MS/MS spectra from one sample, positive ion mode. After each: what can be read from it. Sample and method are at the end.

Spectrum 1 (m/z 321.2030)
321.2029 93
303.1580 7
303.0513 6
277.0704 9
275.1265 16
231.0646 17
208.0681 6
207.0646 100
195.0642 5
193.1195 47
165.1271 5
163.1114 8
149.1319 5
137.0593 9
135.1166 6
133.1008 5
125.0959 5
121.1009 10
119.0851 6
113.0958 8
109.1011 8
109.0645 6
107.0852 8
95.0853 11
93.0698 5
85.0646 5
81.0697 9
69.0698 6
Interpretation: Low-mass fragments fit 149.1319 C11H17+, 135.1166 C10H15+, 125.0959 C8H13O+, 121.1009 C9H13+, 119.0851 C9H11+, 113.0958 C7H13O+, 109.1011 C8H13+, 109.0645 C7H9O+, 107.0852 C8H11+, 95.0853 C7H11+, 81.0697 C6H9+, 69.0698 C5H9+. No confident formula. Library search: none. It comes off at 4.9 min.

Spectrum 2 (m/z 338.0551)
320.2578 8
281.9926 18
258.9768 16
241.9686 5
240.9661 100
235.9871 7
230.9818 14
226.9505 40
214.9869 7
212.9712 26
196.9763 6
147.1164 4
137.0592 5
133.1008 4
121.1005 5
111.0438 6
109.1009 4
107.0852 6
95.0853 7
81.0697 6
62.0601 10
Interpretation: Reads as inorganic or metal-containing ion. This scan alone may not settle the call. Estimated probability 0.78. It comes off at 4.9 min.

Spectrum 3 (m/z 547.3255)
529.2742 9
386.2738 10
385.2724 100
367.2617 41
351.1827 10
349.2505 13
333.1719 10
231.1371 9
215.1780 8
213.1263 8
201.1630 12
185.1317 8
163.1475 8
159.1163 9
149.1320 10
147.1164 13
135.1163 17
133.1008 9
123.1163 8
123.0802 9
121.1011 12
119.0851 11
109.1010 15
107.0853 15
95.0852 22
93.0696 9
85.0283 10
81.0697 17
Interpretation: Ion C31H47O8+, likely [M+H]+ of C31H46O8; structure open. Estimated probability 0.84. It comes off at 4.9 min.
Fragment ions: m/z 81.0697 C6H9+ | m/z 85.0283 C4H5O2+ | m/z 93.0696 C7H9+ | m/z 95.0852 C7H11+ | m/z 107.0853 C8H11+ | m/z 109.1010 C8H13+ | m/z 119.0851 C9H11+ | m/z 121.1011 C9H13+ | m/z 123.0802 C8H11O+ | m/z 123.1163 C9H15+ | m/z 133.1008 C10H13+ | m/z 135.1163 C10H15+ | m/z 147.1164 C11H15+ | m/z 149.1320 C11H17+ | m/z 159.1163 C12H15+ | m/z 163.1475 C12H19+ | m/z 185.1317 C14H17+ | m/z 201.1630 C15H21+ | m/z 213.1263 C15H17O+ | m/z 215.1780 C16H23+ | m/z 231.1371 C15H19O2+ | m/z 349.2505 C25H33O+ | m/z 367.2617 C25H35O2+ | m/z 385.2724 C25H37O3+

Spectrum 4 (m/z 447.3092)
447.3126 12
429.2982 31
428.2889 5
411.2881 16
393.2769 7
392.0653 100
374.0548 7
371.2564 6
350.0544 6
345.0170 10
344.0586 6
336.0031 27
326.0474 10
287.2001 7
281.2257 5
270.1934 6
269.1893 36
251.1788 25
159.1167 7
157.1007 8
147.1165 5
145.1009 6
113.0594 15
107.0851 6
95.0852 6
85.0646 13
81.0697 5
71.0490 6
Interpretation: Composition C27H43O5+; not identified further. Some main peaks are unassigned, so the spectrum may be mixed. It comes off at 4.9 min.

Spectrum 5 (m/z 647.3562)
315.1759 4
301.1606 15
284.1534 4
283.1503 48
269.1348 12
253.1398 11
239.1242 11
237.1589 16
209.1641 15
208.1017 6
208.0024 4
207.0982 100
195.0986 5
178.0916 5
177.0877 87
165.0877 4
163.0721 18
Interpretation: Best ion formula, uncertain: C24H47N12O9+. Estimated probability 0.54. It comes off at 4.9 min.
Ranked candidates for C24H46N12O9 [M+H]+: COCN(COC)c1nc(NCOCNc2nc(N(COC)COC)nc(N(COC)COC)n2)nc(N(COC)COC)n1: 33% | none of these: 67%
Fragment ions: m/z 163.0721 C6H7N6+ | m/z 165.0877 C6H9N6+ | m/z 177.0877 C7H9N6+ | m/z 195.0986 C7H11N6O+ | m/z 207.0982 C8H11N6O+ | m/z 209.1641 C12H21N2O+ | m/z 237.1589 C13H21N2O2+ | m/z 239.1242 C9H15N6O2+ | m/z 253.1398 C10H17N6O2+ | m/z 269.1348 C10H17N6O3+

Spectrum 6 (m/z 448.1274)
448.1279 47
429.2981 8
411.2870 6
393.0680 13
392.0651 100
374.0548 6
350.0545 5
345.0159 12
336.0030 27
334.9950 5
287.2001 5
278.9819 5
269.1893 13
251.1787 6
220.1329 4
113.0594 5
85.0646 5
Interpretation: Reads as metal adduct ion. Estimated probability 0.50. It comes off at 5.0 min.

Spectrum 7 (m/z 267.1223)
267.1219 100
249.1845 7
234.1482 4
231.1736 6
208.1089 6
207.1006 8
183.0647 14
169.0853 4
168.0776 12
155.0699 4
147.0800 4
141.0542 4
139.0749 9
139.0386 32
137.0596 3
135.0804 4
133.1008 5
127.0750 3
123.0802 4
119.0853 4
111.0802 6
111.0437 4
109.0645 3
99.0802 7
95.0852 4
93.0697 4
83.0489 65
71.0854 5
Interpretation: Ion C14H19O5+, likely [M+H]+ of C14H18O5; structure open. Estimated probability 0.87. It comes off at 5.0 min.
Fragment ions: m/z 71.0854 C5H11+ | m/z 83.0489 C5H7O+ | m/z 93.0697 C7H9+ | m/z 95.0852 C7H11+ | m/z 99.0802 C6H11O+ | m/z 109.0645 C7H9O+ | m/z 111.0437 C6H7O2+ | m/z 111.0802 C7H11O+ | m/z 119.0853 C9H11+ | m/z 123.0802 C8H11O+ | m/z 127.0750 C7H11O2+ | m/z 133.1008 C10H13+ | m/z 135.0804 C9H11O+ | m/z 137.0596 C8H9O2+ | m/z 139.0386 C7H7O3+ | m/z 139.0749 C8H11O2+ | m/z 141.0542 C7H9O3+ | m/z 147.0800 C10H11O+ | m/z 155.0699 C8H11O3+ | m/z 168.0776 C9H12O3+• | m/z 169.0853 C9H13O3+ | m/z 183.0647 C9H11O4+ | m/z 207.1006 C12H15O3+ | m/z 267.1219 C14H19O5+ (precursor)

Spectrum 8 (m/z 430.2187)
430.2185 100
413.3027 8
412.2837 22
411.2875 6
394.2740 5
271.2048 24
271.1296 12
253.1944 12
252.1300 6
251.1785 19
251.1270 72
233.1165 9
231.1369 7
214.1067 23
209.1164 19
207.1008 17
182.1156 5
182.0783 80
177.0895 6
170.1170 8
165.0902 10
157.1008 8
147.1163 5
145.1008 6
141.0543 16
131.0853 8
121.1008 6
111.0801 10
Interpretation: [M+Na]+ of C22H33NO6; a weak lead is Berkedrimane B, CC(=O)NC(C(=O)OC1CCC(C)(C)C2CC=C3C(=O)OCC3(O)C12C)C(C)C or something close to it. Estimated probability 0.52. It comes off at 5.0 min.
Ranked candidates for C22H33NO6 [M+Na]+: Berkedrimane B, CC(=O)NC(C(=O)OC1CCC(C)(C)C2CC=C3C(=O)OCC3(O)C12C)C(C)C: 19% | Minioluteumide E, CC(=O)NC(C(=O)OC1CC2C(C)(C)CCC(O)C2(C)C2=C1C(=O)OC2)C(C)C: 4% | Minioluteumide D, CC(=O)NC(C(=O)OC1CCC(C)(C)C2CC(O)C3=C(COC3=O)C12C)C(C)C: 3% | none of these: 74%
Fragment ions: m/z 111.0801 C7H11O+ | m/z 121.1008 C9H13+ | m/z 131.0853 C10H11+ | m/z 141.0543 C7H9O3+ | m/z 145.1008 C11H13+ | m/z 147.1163 C11H15+ | m/z 157.1008 C12H13+ | m/z 165.0902 C10H13O2+ | m/z 170.1170 C9H16NO2+ | m/z 182.0783 C7H13NNaO3+ | m/z 182.1156 C8H17NNaO2+ | m/z 207.1008 C12H15O3+ | m/z 209.1164 C12H17O3+ | m/z 214.1067 C10H16NO4+ | m/z 231.1369 C15H19O2+ | m/z 233.1165 C14H17O3+ | m/z 251.1270 C14H19O4+ | m/z 251.1785 C19H23+ | m/z 253.1944 C19H25+ | m/z 271.1296 C15H20NaO3+ | m/z 271.2048 C19H27O+ | m/z 430.2185 C22H33NNaO6+ (precursor)

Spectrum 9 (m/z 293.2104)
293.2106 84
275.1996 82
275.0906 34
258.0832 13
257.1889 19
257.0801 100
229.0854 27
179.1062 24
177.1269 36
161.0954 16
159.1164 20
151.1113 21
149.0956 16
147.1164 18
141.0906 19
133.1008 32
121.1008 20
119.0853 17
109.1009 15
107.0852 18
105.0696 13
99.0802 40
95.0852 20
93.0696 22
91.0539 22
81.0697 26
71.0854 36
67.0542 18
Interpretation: Composition C18H29O3+; not identified further. Estimated probability 1.00. It comes off at 5.0 min.
Fragment ions: m/z 67.0542 C5H7+ | m/z 71.0854 C5H11+ | m/z 81.0697 C6H9+ | m/z 91.0539 C7H7+ | m/z 93.0696 C7H9+ | m/z 95.0852 C7H11+ | m/z 99.0802 C6H11O+ | m/z 105.0696 C8H9+ | m/z 107.0852 C8H11+ | m/z 109.1009 C8H13+ | m/z 119.0853 C9H11+ | m/z 121.1008 C9H13+ | m/z 133.1008 C10H13+ | m/z 141.0906 C8H13O2+ | m/z 147.1164 C11H15+ | m/z 149.0956 C10H13O+ | m/z 151.1113 C10H15O+ | m/z 159.1164 C12H15+ | m/z 161.0954 C11H13O+ | m/z 177.1269 C12H17O+ | m/z 179.1062 C11H15O2+ | m/z 257.1889 C18H25O+ | m/z 275.1996 C18H27O2+ | m/z 293.2106 C18H29O3+ (precursor)

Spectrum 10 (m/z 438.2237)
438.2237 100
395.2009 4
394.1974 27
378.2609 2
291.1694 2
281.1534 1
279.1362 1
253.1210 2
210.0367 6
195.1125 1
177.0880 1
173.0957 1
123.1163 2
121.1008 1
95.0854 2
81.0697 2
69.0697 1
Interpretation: Ion C24H33NNaO5+, likely [M+Na]+ of C24H33NO5; structure open. Estimated probability 0.78. It comes off at 5.0 min.
Fragment ions: m/z 69.0697 C5H9+ | m/z 81.0697 C6H9+ | m/z 95.0854 C7H11+ | m/z 121.1008 C9H13+ | m/z 123.1163 C9H15+ | m/z 173.0957 C12H13O+ | m/z 177.0880 C9H14NaO2+ | m/z 210.0367 C7H9NNaO5+ | m/z 253.1210 C17H17O2+ | m/z 279.1362 C19H19O2+ | m/z 281.1534 C19H21O2+ | m/z 394.1974 C22H29NNaO4+ | m/z 438.2237 C24H33NNaO5+ (precursor)

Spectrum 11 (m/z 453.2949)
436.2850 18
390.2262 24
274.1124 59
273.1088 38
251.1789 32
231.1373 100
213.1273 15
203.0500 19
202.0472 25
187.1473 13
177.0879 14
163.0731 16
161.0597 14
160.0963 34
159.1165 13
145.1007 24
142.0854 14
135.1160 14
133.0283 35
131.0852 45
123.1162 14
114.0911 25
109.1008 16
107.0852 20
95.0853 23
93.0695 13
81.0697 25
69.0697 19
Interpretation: Best ion formula, uncertain: C24H41N2O6+. Estimated probability 0.89. It comes off at 5.0 min.
Fragment ions: m/z 69.0697 C5H9+ | m/z 81.0697 C6H9+ | m/z 93.0695 C7H9+ | m/z 95.0853 C7H11+ | m/z 107.0852 C8H11+ | m/z 109.1008 C8H13+ | m/z 114.0911 C6H12NO+ | m/z 123.1162 C9H15+ | m/z 131.0852 C10H11+ | m/z 133.0283 C8H5O2+ | m/z 135.1160 C10H15+ | m/z 142.0854 C7H12NO2+ | m/z 145.1007 C11H13+ | m/z 159.1165 C12H15+ | m/z 160.0963 C7H14NO3+ | m/z 161.0597 C10H9O2+ | m/z 187.1473 C14H19+ | m/z 202.0472 C8H10O6+• | m/z 213.1273 C15H17O+ | m/z 231.1373 C15H19O2+ | m/z 390.2262 C22H32NO5+

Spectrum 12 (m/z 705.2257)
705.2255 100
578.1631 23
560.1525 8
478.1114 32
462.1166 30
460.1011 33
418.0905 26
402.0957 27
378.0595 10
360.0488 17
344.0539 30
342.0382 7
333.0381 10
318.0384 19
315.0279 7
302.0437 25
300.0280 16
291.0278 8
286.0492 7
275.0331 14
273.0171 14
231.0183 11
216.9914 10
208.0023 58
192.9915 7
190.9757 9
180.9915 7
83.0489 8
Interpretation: Low-mass fragments fit 83.0489 C5H7O+. No confident formula. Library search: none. It comes off at 5.1 min.

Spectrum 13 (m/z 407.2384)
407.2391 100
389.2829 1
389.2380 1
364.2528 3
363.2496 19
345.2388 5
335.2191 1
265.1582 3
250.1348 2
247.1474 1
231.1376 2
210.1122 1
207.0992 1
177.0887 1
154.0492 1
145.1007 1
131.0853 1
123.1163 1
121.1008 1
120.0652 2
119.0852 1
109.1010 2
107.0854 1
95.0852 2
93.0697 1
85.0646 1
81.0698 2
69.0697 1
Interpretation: Ion C21H36NaO6+, likely [M+Na]+ of C21H36O6; structure open. This scan alone may not settle the call. Estimated probability 0.76. It comes off at 5.1 min.
Fragment ions: m/z 69.0697 C5H9+ | m/z 81.0698 C6H9+ | m/z 85.0646 C5H9O+ | m/z 93.0697 C7H9+ | m/z 95.0852 C7H11+ | m/z 107.0854 C8H11+ | m/z 109.1010 C8H13+ | m/z 119.0852 C9H11+ | m/z 121.1008 C9H13+ | m/z 123.1163 C9H15+ | m/z 131.0853 C10H11+ | m/z 145.1007 C11H13+ | m/z 177.0887 C9H14NaO2+ | m/z 207.0992 C10H16NaO3+ | m/z 265.1582 C19H21O+ | m/z 335.2191 C18H32NaO4+ | m/z 345.2388 C20H34NaO3+ | m/z 363.2496 C20H36NaO4+ | m/z 407.2391 C21H36NaO6+ (precursor)

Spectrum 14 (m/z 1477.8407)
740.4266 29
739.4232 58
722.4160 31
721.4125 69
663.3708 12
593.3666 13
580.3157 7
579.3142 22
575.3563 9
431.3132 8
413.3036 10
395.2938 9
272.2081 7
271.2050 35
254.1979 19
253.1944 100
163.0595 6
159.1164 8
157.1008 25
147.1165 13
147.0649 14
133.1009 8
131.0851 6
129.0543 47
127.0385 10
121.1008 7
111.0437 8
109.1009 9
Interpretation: Best ion formula, uncertain: C78H125O26+. Some main peaks are unassigned, so the spectrum may be mixed. It comes off at 5.1 min.

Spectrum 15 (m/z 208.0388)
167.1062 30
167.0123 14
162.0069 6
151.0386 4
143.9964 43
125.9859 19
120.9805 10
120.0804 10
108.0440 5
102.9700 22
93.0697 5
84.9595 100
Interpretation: Probably not a sample metabolite as such: calcium adduct ion, CaC7H10N3O2+. Estimated probability 0.53. It comes off at 5.1 min.

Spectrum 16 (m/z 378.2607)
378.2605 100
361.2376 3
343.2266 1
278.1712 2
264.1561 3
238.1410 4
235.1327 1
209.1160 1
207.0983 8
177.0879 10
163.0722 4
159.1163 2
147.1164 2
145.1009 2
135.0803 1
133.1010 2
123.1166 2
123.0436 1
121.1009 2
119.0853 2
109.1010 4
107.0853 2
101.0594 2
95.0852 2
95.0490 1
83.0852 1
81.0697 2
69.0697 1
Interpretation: Ion C20H37NNaO4+, likely [M+Na]+ of C20H37NO4; structure open. This ion alone may not settle the call. Estimated probability 0.74. It comes off at 5.1 min.
Fragment ions: m/z 69.0697 C5H9+ | m/z 81.0697 C6H9+ | m/z 83.0852 C6H11+ | m/z 95.0490 C6H7O+ | m/z 95.0852 C7H11+ | m/z 101.0594 C5H9O2+ | m/z 107.0853 C8H11+ | m/z 109.1010 C8H13+ | m/z 119.0853 C9H11+ | m/z 121.1009 C9H13+ | m/z 123.0436 C7H7O2+ | m/z 123.1166 C9H15+ | m/z 133.1010 C10H13+ | m/z 135.0803 C9H11O+ | m/z 145.1009 C11H13+ | m/z 147.1164 C11H15+ | m/z 159.1163 C12H15+ | m/z 163.0722 C8H12NaO2+ | m/z 177.0879 C9H14NaO2+ | m/z 207.0983 C10H16NaO3+ | m/z 209.1160 C12H17O3+ | m/z 238.1410 C11H21NNaO3+ | m/z 264.1561 C13H23NNaO3+ | m/z 278.1712 C14H25NNaO3+ | m/z 378.2605 C20H37NNaO4+ (precursor)

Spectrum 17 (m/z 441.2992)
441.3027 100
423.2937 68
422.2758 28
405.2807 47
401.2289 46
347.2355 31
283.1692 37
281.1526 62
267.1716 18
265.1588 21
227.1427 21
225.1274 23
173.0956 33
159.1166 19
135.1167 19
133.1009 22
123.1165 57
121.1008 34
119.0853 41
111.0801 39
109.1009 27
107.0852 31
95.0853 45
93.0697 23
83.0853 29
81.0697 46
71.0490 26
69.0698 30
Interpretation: Low-mass fragments fit 159.1166 C12H15+, 135.1167 C10H15+, 133.1009 C10H13+, 123.1165 C9H15+, 121.1008 C9H13+, 119.0853 C9H11+, 111.0801 C7H11O+, 109.1009 C8H13+, 107.0852 C8H11+, 95.0853 C7H11+, 93.0697 C7H9+, 83.0853 C6H11+, 81.0697 C6H9+, 71.0490 C4H7O+, 69.0698 C5H9+. No confident formula. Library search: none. It comes off at 5.2 min.

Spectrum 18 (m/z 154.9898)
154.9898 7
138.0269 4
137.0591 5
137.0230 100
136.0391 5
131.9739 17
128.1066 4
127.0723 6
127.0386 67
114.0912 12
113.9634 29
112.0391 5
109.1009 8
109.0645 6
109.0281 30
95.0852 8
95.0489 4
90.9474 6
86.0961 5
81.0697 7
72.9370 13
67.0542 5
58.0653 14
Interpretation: Probably not a sample metabolite as such: iron adduct ion, FeC4H7N2O+. This scan alone may not settle the call. Estimated probability 0.91. It comes off at 5.2 min.

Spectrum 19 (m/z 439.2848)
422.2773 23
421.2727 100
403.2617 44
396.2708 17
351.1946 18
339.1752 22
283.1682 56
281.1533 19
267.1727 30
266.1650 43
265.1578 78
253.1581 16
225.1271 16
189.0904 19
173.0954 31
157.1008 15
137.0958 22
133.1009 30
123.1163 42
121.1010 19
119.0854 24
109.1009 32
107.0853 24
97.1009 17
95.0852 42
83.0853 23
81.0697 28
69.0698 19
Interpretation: Best ion formula, uncertain: C28H39O4+. This scan alone may not settle the call. Estimated probability 0.78. It comes off at 5.2 min.
Fragment ions: m/z 69.0698 C5H9+ | m/z 81.0697 C6H9+ | m/z 83.0853 C6H11+ | m/z 95.0852 C7H11+ | m/z 97.1009 C7H13+ | m/z 107.0853 C8H11+ | m/z 109.1009 C8H13+ | m/z 119.0854 C9H11+ | m/z 121.1010 C9H13+ | m/z 123.1163 C9H15+ | m/z 133.1009 C10H13+ | m/z 137.0958 C9H13O+ | m/z 157.1008 C12H13+ | m/z 173.0954 C12H13O+ | m/z 189.0904 C12H13O2+ | m/z 225.1271 C16H17O+ | m/z 253.1581 C18H21O+ | m/z 265.1578 C19H21O+ | m/z 266.1650 C19H22O+• | m/z 267.1727 C19H23O+ | m/z 281.1533 C19H21O2+ | m/z 283.1682 C19H23O2+ | m/z 351.1946 C23H27O3+ | m/z 403.2617 C28H35O2+ | m/z 421.2727 C28H37O3+

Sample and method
Species: Alternaria
MS platform: Q Exactive
This injection: material: fungal culture extract; time: 3 weeks; method: C18 reverse phase, positive ESI, Q Exactive; extract: ethyl acetate
Data set: Chemical and Genetic Fungal Diversity
MassIVE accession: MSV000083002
